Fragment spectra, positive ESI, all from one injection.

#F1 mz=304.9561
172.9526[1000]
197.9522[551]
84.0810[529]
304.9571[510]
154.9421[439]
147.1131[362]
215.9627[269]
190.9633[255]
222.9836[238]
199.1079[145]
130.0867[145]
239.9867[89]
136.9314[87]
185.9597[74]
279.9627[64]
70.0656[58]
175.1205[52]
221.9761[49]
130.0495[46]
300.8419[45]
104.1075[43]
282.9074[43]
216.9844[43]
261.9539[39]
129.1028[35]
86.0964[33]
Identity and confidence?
Likely inorganic or metal-containing ion. Estimated probability 0.65. Elutes at 0.3 min.

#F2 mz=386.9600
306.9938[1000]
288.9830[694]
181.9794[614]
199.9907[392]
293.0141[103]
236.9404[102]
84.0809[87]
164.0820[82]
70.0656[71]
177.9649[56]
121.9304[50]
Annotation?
Neutral losses: HPO3 to 306.9938, H3PO4 to 288.9830. Fragments with one fitting formula: 84.0809 C5H10N+, 70.0656 C4H8N+. Formula candidates: C6H10N2NaO12P2+ (79% of fragment height). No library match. Elutes at 0.3 min.

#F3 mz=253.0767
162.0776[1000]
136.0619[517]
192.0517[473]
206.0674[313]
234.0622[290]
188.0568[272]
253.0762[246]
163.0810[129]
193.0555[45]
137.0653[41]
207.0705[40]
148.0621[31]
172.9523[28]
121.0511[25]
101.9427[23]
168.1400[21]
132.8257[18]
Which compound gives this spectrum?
C9H10N5O4+; most likely C9H9N5O4 as [M+H]+. No structure assigned. What was isolated is the M+1 isotope of that ion. Estimated probability 0.92. Elutes at 0.6 min.

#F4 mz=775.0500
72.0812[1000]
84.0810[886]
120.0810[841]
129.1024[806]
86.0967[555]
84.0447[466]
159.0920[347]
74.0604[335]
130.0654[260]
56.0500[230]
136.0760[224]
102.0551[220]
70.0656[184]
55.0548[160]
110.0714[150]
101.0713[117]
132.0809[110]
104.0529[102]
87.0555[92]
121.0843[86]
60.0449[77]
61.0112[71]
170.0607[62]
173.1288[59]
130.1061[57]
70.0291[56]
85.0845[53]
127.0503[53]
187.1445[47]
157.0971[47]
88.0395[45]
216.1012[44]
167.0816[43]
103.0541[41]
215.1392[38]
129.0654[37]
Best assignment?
Fragments with one fitting formula: 173.1288 C8H17N2O2+, 159.0920 C10H11N2+, 136.0760 C8H10NO+, 132.0809 C9H10N+, 130.0654 C9H8N+, 129.1024 C6H13N2O+, 127.0503 C5H7N2O2+, 120.0810 C8H10N+, 110.0714 C5H8N3+, 102.0551 C4H8NO2+, 101.0713 C4H9N2O+, 87.0555 C3H7N2O+, 86.0967 C5H12N+, 84.0810 C5H10N+, 84.0447 C4H6NO+, 74.0604 C3H8NO+, 72.0812 C4H10N+, 70.0656 C4H8N+, 70.0291 C3H4NO+, 60.0449 C2H6NO+, 56.0500 C3H6N+, 55.0548 C4H7+. Commonly read as 159.0920 (tryptophan immonium), 136.0760 (tyrosine immonium), 130.0654 (indole methylene), though other structures fit. No formula scored well. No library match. Elutes at 4.1 min.

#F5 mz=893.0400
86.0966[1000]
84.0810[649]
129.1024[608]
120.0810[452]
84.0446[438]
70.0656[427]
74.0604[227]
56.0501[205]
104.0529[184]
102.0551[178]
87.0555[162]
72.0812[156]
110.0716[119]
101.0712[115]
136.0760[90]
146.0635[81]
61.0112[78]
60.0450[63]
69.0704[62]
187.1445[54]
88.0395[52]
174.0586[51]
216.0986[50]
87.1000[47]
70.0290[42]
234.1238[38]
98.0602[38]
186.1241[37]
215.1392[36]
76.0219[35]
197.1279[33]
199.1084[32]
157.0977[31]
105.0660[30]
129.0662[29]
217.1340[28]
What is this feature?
Fragments with one fitting formula: 136.0760 C8H10NO+, 129.1024 C6H13N2O+, 120.0810 C8H10N+, 110.0716 C5H8N3+, 102.0551 C4H8NO2+, 101.0712 C4H9N2O+, 88.0395 C3H6NO2+, 87.0555 C3H7N2O+, 86.0966 C5H12N+, 84.0810 C5H10N+, 84.0446 C4H6NO+, 74.0604 C3H8NO+, 72.0812 C4H10N+, 70.0656 C4H8N+, 69.0704 C5H9+, 60.0450 C2H6NO+, 56.0501 C3H6N+. Commonly read as 120.0810 (phenylalanine immonium), 86.0966 (leucine or isoleucine immonium), 84.0810 (lysine or pipecolate immonium), though other structures fit. No formula scored well. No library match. Elutes at 4.3 min.

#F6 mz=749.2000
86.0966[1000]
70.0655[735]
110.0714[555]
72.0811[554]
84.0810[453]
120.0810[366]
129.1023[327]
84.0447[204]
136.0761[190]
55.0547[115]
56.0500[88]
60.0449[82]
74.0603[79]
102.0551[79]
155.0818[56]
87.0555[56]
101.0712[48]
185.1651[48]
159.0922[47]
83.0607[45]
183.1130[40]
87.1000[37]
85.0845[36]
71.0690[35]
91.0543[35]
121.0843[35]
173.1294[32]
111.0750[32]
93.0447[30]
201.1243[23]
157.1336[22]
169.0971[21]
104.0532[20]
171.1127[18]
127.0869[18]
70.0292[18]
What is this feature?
Fragments with one fitting formula: 155.0818 C7H11N2O2+, 136.0761 C8H10NO+, 129.1023 C6H13N2O+, 120.0810 C8H10N+, 110.0714 C5H8N3+, 102.0551 C4H8NO2+, 87.0555 C3H7N2O+, 86.0966 C5H12N+, 84.0810 C5H10N+, 84.0447 C4H6NO+, 74.0603 C3H8NO+, 72.0811 C4H10N+, 70.0655 C4H8N+, 60.0449 C2H6NO+, 56.0500 C3H6N+, 55.0547 C4H7+. Commonly read as 136.0761 (tyrosine immonium), 120.0810 (phenylalanine immonium), 110.0714 (histidine immonium), though other structures fit. Formula candidates: C28H37N4O20+ (100% of fragment height). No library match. Elutes at 4.6 min.

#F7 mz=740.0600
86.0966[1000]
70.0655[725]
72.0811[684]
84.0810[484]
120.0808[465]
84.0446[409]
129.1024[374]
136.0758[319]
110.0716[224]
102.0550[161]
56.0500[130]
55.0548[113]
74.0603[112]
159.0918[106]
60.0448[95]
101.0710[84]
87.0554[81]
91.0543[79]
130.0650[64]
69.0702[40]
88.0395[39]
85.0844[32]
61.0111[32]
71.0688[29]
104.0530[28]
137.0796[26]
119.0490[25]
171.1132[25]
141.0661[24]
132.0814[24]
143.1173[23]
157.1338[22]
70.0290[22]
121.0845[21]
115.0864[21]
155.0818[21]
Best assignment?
Fragments with one fitting formula: 159.0918 C10H11N2+, 136.0758 C8H10NO+, 130.0650 C9H8N+, 129.1024 C6H13N2O+, 120.0808 C8H10N+, 110.0716 C5H8N3+, 102.0550 C4H8NO2+, 101.0710 C4H9N2O+, 91.0543 C7H7+, 87.0554 C3H7N2O+, 86.0966 C5H12N+, 84.0810 C5H10N+, 84.0446 C4H6NO+, 74.0603 C3H8NO+, 72.0811 C4H10N+, 70.0655 C4H8N+, 60.0448 C2H6NO+, 56.0500 C3H6N+, 55.0548 C4H7+. Commonly read as 136.0758 (tyrosine immonium), 120.0808 (phenylalanine immonium), 110.0716 (histidine immonium), though other structures fit. No formula scored well. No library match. Elutes at 4.9 min.

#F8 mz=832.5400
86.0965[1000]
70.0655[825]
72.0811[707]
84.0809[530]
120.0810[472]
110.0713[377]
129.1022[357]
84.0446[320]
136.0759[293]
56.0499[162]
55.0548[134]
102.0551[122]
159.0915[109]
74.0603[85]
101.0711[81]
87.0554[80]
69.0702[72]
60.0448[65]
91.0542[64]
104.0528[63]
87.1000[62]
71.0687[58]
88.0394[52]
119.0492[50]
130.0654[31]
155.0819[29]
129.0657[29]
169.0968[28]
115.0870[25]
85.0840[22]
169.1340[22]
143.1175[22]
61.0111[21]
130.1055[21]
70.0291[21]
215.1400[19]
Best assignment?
Fragments with one fitting formula: 159.0915 C10H11N2+, 136.0759 C8H10NO+, 129.1022 C6H13N2O+, 120.0810 C8H10N+, 110.0713 C5H8N3+, 102.0551 C4H8NO2+, 101.0711 C4H9N2O+, 91.0542 C7H7+, 88.0394 C3H6NO2+, 87.0554 C3H7N2O+, 86.0965 C5H12N+, 84.0809 C5H10N+, 84.0446 C4H6NO+, 74.0603 C3H8NO+, 72.0811 C4H10N+, 70.0655 C4H8N+, 69.0702 C5H9+, 60.0448 C2H6NO+, 56.0499 C3H6N+, 55.0548 C4H7+. Commonly read as 136.0759 (tyrosine immonium), 120.0810 (phenylalanine immonium), 110.0713 (histidine immonium), though other structures fit. No formula scored well. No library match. Elutes at 4.9 min.

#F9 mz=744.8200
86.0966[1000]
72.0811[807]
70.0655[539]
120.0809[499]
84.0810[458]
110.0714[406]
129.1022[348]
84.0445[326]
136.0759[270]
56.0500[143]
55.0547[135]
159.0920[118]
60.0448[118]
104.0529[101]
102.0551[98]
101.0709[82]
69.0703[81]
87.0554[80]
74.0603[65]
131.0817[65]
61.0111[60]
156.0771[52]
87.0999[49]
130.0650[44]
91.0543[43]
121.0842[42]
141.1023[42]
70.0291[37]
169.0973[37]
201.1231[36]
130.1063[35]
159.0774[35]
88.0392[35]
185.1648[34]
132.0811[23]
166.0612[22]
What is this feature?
Fragments with one fitting formula: 159.0920 C10H11N2+, 156.0771 C6H10N3O2+, 136.0759 C8H10NO+, 131.0817 C5H11N2O2+, 129.1022 C6H13N2O+, 120.0809 C8H10N+, 110.0714 C5H8N3+, 102.0551 C4H8NO2+, 101.0709 C4H9N2O+, 87.0554 C3H7N2O+, 86.0966 C5H12N+, 84.0810 C5H10N+, 84.0445 C4H6NO+, 74.0603 C3H8NO+, 72.0811 C4H10N+, 70.0655 C4H8N+, 69.0703 C5H9+, 60.0448 C2H6NO+, 56.0500 C3H6N+, 55.0547 C4H7+. Commonly read as 136.0759 (tyrosine immonium), 120.0809 (phenylalanine immonium), 110.0714 (histidine immonium), though other structures fit. No formula scored well. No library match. Elutes at 4.9 min.

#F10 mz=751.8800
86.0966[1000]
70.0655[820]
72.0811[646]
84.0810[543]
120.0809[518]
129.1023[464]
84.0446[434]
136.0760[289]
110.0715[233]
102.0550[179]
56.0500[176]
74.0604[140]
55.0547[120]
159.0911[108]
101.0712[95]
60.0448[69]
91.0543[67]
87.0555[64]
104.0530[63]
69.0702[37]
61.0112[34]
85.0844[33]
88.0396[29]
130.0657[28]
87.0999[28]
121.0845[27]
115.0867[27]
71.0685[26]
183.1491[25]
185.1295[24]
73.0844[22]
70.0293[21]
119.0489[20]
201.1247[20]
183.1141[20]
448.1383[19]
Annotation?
Fragments with one fitting formula: 136.0760 C8H10NO+, 129.1023 C6H13N2O+, 120.0809 C8H10N+, 110.0715 C5H8N3+, 102.0550 C4H8NO2+, 101.0712 C4H9N2O+, 91.0543 C7H7+, 87.0555 C3H7N2O+, 86.0966 C5H12N+, 84.0810 C5H10N+, 84.0446 C4H6NO+, 74.0604 C3H8NO+, 72.0811 C4H10N+, 70.0655 C4H8N+, 60.0448 C2H6NO+, 56.0500 C3H6N+, 55.0547 C4H7+. Commonly read as 136.0760 (tyrosine immonium), 120.0809 (phenylalanine immonium), 110.0715 (histidine immonium), though other structures fit. No formula scored well. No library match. Elutes at 5.0 min.

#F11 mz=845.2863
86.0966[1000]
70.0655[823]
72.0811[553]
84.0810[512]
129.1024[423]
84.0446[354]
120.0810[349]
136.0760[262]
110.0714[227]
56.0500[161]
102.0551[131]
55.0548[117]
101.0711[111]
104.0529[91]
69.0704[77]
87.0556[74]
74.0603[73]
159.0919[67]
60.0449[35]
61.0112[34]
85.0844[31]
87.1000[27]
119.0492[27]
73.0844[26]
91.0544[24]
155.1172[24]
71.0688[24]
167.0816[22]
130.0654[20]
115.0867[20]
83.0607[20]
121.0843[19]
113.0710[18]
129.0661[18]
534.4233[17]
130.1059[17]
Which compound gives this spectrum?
Fragments with one fitting formula: 159.0919 C10H11N2+, 136.0760 C8H10NO+, 129.1024 C6H13N2O+, 120.0810 C8H10N+, 110.0714 C5H8N3+, 102.0551 C4H8NO2+, 101.0711 C4H9N2O+, 87.0556 C3H7N2O+, 86.0966 C5H12N+, 84.0810 C5H10N+, 84.0446 C4H6NO+, 74.0603 C3H8NO+, 72.0811 C4H10N+, 70.0655 C4H8N+, 69.0704 C5H9+, 56.0500 C3H6N+, 55.0548 C4H7+. Commonly read as 136.0760 (tyrosine immonium), 120.0810 (phenylalanine immonium), 110.0714 (histidine immonium), though other structures fit. No formula scored well. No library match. Elutes at 5.0 min.

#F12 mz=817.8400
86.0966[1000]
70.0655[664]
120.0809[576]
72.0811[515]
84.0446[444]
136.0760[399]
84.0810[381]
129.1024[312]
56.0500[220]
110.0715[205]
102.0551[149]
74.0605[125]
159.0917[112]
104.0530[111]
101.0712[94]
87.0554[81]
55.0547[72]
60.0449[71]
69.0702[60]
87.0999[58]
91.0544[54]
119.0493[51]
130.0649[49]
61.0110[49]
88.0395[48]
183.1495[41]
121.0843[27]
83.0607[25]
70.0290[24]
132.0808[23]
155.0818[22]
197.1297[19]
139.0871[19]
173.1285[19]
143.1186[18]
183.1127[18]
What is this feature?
Fragments with one fitting formula: 159.0917 C10H11N2+, 136.0760 C8H10NO+, 129.1024 C6H13N2O+, 120.0809 C8H10N+, 110.0715 C5H8N3+, 102.0551 C4H8NO2+, 101.0712 C4H9N2O+, 91.0544 C7H7+, 87.0554 C3H7N2O+, 86.0966 C5H12N+, 84.0810 C5H10N+, 84.0446 C4H6NO+, 74.0605 C3H8NO+, 72.0811 C4H10N+, 70.0655 C4H8N+, 69.0702 C5H9+, 60.0449 C2H6NO+, 56.0500 C3H6N+, 55.0547 C4H7+. Commonly read as 136.0760 (tyrosine immonium), 120.0809 (phenylalanine immonium), 110.0715 (histidine immonium), though other structures fit. No formula scored well. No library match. Elutes at 5.3 min.

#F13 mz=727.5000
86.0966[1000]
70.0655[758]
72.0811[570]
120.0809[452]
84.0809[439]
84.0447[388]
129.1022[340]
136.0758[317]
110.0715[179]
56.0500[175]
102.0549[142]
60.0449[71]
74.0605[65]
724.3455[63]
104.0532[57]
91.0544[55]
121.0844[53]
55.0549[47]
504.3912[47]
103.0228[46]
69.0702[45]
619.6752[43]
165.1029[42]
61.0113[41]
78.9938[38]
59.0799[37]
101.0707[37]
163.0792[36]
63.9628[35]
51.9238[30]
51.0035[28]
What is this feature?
Fragments with one fitting formula: 136.0758 C8H10NO+, 129.1022 C6H13N2O+, 120.0809 C8H10N+, 110.0715 C5H8N3+, 102.0549 C4H8NO2+, 91.0544 C7H7+, 86.0966 C5H12N+, 84.0809 C5H10N+, 84.0447 C4H6NO+, 74.0605 C3H8NO+, 72.0811 C4H10N+, 70.0655 C4H8N+, 60.0449 C2H6NO+, 56.0500 C3H6N+. Commonly read as 136.0758 (tyrosine immonium), 120.0809 (phenylalanine immonium), 110.0715 (histidine immonium), though other structures fit. No formula scored well. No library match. Elutes at 5.4 min.

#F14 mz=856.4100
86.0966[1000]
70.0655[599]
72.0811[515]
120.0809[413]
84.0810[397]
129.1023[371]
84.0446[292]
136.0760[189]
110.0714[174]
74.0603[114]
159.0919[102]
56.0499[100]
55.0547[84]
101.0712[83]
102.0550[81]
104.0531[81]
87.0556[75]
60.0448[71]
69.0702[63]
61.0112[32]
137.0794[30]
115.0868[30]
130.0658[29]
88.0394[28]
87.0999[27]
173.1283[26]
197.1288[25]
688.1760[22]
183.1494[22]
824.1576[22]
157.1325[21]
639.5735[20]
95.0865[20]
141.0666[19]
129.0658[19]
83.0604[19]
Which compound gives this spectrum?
Fragments with one fitting formula: 159.0919 C10H11N2+, 136.0760 C8H10NO+, 129.1023 C6H13N2O+, 120.0809 C8H10N+, 110.0714 C5H8N3+, 102.0550 C4H8NO2+, 101.0712 C4H9N2O+, 87.0556 C3H7N2O+, 86.0966 C5H12N+, 84.0810 C5H10N+, 84.0446 C4H6NO+, 74.0603 C3H8NO+, 72.0811 C4H10N+, 70.0655 C4H8N+, 69.0702 C5H9+, 60.0448 C2H6NO+, 56.0499 C3H6N+, 55.0547 C4H7+. Commonly read as 136.0760 (tyrosine immonium), 120.0809 (phenylalanine immonium), 110.0714 (histidine immonium), though other structures fit. No formula scored well. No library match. Elutes at 5.5 min.

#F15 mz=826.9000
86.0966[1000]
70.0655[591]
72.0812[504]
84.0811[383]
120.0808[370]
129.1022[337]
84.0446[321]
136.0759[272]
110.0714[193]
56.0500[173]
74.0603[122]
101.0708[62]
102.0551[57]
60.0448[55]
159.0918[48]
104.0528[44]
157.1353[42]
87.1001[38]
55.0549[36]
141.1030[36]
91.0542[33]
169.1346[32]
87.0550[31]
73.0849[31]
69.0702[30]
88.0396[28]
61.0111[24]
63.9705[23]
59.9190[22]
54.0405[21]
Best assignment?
Fragments with one fitting formula: 136.0759 C8H10NO+, 129.1022 C6H13N2O+, 120.0808 C8H10N+, 110.0714 C5H8N3+, 102.0551 C4H8NO2+, 101.0708 C4H9N2O+, 86.0966 C5H12N+, 84.0811 C5H10N+, 84.0446 C4H6NO+, 74.0603 C3H8NO+, 72.0812 C4H10N+, 70.0655 C4H8N+, 60.0448 C2H6NO+, 56.0500 C3H6N+. Commonly read as 136.0759 (tyrosine immonium), 120.0808 (phenylalanine immonium), 110.0714 (histidine immonium), though other structures fit. No formula scored well. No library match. Elutes at 5.6 min.

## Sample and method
Species: Mus musculus
Mass spectrometer: Q Exactive
Preparation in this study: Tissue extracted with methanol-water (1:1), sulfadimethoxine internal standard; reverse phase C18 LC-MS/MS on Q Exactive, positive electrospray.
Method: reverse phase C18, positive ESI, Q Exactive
Extract: methanol-water (1:1)
Study: ABX 3D Mouse Plates 1-16
Repository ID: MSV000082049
